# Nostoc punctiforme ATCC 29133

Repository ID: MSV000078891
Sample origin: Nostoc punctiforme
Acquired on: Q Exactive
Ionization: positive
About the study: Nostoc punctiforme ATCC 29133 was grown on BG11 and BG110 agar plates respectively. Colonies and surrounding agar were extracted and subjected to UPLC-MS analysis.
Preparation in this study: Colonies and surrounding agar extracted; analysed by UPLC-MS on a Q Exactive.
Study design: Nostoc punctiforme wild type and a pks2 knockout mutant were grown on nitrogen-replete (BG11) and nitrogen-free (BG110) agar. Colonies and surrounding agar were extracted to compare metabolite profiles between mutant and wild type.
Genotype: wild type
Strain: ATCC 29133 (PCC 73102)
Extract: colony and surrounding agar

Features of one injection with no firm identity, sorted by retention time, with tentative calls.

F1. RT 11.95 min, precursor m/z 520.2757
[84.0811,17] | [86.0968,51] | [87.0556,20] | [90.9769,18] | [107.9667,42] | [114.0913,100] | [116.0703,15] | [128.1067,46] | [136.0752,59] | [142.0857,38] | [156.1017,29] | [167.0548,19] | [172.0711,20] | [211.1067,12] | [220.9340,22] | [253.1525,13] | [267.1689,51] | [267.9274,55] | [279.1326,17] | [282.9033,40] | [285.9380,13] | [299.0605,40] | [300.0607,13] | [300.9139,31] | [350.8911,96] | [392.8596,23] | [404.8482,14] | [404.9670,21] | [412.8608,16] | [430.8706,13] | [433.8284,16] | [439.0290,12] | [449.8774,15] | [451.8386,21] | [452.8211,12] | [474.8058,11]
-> By mass alone: 116.0703 C5H10NO2+, 87.0556 C3H7N2O+, 86.0968 C5H12N+, 84.0811 C5H10N+. Possible markers: 86.0968 (leucine or isoleucine immonium), 84.0811 (lysine or pipecolate immonium).

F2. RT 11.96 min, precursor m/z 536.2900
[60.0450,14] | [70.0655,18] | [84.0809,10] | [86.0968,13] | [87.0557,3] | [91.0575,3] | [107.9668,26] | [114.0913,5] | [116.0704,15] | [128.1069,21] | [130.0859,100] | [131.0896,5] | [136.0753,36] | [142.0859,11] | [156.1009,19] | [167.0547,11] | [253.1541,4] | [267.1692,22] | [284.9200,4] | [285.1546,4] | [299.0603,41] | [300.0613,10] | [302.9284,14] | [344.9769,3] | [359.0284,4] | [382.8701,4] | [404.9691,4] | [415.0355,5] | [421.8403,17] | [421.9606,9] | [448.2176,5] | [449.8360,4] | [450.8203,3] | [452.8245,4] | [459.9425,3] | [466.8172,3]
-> By mass alone: 116.0704 C5H10NO2+, 86.0968 C5H12N+, 84.0809 C5H10N+, 70.0655 C4H8N+, 60.0450 C2H6NO+. Possible markers: 70.0655 (proline immonium).

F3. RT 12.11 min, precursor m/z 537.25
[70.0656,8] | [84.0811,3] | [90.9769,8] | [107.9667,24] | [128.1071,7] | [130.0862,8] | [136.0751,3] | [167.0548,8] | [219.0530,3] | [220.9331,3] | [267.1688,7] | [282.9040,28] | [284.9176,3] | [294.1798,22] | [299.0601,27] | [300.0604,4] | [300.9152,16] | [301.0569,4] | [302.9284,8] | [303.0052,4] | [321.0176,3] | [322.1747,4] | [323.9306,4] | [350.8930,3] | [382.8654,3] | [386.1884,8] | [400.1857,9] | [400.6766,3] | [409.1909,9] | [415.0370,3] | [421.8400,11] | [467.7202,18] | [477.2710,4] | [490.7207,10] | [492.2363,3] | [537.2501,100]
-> By mass alone: 84.0811 C5H10N+, 70.0656 C4H8N+. Possible markers: 70.0656 (proline immonium).

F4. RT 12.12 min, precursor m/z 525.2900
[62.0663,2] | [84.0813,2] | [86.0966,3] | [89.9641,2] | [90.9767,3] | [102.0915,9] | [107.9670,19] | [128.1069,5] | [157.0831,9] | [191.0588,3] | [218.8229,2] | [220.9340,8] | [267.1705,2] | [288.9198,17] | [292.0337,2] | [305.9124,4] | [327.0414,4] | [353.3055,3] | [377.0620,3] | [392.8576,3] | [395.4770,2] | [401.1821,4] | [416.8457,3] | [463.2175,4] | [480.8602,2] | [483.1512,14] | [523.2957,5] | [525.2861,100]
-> By mass alone: 102.0915 C5H12NO+, 86.0966 C5H12N+, 84.0813 C5H10N+. Possible markers: 86.0966 (leucine or isoleucine immonium).

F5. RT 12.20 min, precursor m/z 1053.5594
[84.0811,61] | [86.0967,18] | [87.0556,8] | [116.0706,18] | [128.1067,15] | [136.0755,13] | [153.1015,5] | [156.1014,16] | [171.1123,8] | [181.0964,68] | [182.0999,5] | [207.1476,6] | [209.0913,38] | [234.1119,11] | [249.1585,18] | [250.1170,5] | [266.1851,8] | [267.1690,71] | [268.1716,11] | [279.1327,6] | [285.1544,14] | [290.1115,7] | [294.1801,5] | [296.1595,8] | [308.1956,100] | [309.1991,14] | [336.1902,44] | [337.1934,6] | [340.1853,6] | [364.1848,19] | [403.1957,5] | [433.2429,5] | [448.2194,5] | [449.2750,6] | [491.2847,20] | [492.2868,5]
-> By mass alone: 116.0706 C5H10NO2+, 87.0556 C3H7N2O+, 86.0967 C5H12N+, 84.0811 C5H10N+. Possible markers: 86.0967 (leucine or isoleucine immonium), 84.0811 (lysine or pipecolate immonium).

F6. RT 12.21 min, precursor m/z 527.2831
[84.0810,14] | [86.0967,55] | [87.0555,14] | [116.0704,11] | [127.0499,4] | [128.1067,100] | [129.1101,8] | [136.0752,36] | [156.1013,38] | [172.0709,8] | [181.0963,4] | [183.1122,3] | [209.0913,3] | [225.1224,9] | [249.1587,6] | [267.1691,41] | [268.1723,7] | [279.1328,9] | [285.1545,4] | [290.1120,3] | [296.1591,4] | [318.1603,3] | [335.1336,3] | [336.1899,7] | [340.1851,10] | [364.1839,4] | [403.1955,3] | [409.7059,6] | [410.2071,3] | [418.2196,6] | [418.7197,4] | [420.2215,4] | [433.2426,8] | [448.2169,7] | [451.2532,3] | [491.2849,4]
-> By mass alone: 116.0704 C5H10NO2+, 87.0555 C3H7N2O+, 86.0967 C5H12N+, 84.0810 C5H10N+. Possible markers: 86.0967 (leucine or isoleucine immonium).

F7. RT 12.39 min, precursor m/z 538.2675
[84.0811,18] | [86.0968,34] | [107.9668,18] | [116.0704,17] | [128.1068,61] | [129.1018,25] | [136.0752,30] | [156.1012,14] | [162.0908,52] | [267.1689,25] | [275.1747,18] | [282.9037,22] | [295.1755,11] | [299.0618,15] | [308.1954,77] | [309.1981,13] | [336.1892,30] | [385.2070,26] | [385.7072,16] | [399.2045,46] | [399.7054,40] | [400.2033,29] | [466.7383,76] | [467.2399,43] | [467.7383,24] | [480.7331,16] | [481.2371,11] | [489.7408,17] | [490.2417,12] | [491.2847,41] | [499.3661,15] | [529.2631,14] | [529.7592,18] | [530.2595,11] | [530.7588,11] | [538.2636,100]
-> By mass alone: 116.0704 C5H10NO2+, 86.0968 C5H12N+, 84.0811 C5H10N+. Possible markers: 86.0968 (leucine or isoleucine immonium), 84.0811 (lysine or pipecolate immonium).

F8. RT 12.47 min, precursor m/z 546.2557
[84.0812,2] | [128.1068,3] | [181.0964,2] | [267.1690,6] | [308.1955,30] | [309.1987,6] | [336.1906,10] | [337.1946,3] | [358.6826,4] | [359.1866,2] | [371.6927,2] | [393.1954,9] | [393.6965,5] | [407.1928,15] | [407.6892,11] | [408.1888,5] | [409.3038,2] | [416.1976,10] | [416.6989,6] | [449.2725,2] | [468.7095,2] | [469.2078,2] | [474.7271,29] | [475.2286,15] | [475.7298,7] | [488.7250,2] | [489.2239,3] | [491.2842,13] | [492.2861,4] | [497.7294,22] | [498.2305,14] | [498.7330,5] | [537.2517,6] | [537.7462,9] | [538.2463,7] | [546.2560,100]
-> By mass alone: 84.0812 C5H10N+.

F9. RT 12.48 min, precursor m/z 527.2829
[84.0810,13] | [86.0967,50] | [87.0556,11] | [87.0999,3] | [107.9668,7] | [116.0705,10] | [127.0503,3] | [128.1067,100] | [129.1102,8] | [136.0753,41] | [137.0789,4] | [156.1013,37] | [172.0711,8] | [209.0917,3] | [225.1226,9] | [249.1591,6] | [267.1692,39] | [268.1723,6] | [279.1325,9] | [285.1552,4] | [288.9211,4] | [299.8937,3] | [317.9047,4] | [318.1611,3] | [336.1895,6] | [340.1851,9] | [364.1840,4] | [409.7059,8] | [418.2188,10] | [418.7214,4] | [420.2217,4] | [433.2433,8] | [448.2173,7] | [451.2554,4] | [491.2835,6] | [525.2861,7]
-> By mass alone: 116.0705 C5H10NO2+, 87.0556 C3H7N2O+, 86.0967 C5H12N+, 84.0810 C5H10N+. Possible markers: 86.0967 (leucine or isoleucine immonium).

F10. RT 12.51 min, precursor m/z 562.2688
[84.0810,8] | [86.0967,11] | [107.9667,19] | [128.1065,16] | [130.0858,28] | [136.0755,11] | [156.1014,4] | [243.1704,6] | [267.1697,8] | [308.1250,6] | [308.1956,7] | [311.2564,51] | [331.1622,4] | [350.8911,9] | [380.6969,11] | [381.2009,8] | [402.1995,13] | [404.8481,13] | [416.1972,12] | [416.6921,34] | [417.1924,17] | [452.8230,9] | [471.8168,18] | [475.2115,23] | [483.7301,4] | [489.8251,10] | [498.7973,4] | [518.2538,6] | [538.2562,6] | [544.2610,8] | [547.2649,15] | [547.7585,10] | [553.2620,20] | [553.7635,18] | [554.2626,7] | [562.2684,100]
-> By mass alone: 86.0967 C5H12N+, 84.0810 C5H10N+. Possible markers: 86.0967 (leucine or isoleucine immonium), 84.0810 (lysine or pipecolate immonium).

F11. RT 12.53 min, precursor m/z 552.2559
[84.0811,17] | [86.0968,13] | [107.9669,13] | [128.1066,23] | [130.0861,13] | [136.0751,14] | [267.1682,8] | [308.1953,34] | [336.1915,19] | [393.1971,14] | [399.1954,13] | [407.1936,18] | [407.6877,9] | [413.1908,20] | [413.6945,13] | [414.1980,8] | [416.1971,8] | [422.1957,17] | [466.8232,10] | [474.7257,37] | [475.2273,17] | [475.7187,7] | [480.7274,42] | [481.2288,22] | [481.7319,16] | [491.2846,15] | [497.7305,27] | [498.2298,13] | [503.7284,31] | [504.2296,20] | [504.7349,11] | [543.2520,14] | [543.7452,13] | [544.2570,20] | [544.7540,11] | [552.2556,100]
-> By mass alone: 86.0968 C5H12N+, 84.0811 C5H10N+. Possible markers: 86.0968 (leucine or isoleucine immonium), 84.0811 (lysine or pipecolate immonium).

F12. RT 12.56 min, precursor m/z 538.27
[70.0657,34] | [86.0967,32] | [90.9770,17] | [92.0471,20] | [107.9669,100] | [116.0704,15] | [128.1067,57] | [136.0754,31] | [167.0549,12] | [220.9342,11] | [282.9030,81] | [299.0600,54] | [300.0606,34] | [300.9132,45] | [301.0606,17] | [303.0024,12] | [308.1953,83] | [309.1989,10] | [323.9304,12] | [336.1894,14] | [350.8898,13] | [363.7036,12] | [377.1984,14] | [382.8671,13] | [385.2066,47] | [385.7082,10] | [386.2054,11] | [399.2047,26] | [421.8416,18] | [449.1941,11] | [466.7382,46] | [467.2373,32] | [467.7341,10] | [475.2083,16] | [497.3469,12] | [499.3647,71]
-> By mass alone: 116.0704 C5H10NO2+, 86.0967 C5H12N+, 70.0657 C4H8N+. Possible markers: 86.0967 (leucine or isoleucine immonium), 70.0657 (proline immonium).

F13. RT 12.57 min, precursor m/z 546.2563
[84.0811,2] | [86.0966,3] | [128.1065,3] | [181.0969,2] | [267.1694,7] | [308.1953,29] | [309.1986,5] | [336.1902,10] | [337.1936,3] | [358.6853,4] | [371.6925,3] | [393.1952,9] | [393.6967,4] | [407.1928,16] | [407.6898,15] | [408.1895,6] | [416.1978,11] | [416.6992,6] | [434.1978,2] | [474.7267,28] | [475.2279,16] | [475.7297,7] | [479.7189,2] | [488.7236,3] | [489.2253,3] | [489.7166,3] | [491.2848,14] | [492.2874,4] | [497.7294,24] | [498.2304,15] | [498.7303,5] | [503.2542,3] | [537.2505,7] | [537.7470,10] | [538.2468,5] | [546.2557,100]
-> By mass alone: 86.0966 C5H12N+, 84.0811 C5H10N+.

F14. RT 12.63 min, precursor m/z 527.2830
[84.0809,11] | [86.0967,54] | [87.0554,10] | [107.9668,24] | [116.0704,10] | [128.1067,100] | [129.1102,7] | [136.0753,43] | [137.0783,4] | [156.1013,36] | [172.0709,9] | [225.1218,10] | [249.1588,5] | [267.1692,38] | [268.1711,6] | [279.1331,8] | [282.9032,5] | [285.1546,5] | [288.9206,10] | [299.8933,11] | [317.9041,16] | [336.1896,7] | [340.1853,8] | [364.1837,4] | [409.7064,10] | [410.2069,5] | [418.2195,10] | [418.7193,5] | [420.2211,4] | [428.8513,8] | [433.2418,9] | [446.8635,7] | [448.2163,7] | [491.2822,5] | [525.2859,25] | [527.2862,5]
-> By mass alone: 116.0704 C5H10NO2+, 87.0554 C3H7N2O+, 86.0967 C5H12N+, 84.0809 C5H10N+. Possible markers: 86.0967 (leucine or isoleucine immonium).

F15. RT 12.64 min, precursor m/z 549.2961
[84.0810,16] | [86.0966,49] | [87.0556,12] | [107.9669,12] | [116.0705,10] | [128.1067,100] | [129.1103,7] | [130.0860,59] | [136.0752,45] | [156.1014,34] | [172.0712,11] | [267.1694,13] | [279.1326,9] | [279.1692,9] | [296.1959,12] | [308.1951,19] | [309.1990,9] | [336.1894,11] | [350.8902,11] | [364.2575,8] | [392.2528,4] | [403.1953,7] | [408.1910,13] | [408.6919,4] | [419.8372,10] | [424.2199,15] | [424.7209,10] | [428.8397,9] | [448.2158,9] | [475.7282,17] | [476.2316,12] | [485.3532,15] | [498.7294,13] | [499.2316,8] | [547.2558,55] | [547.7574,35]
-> By mass alone: 116.0705 C5H10NO2+, 87.0556 C3H7N2O+, 86.0966 C5H12N+, 84.0810 C5H10N+. Possible markers: 86.0966 (leucine or isoleucine immonium), 84.0810 (lysine or pipecolate immonium).
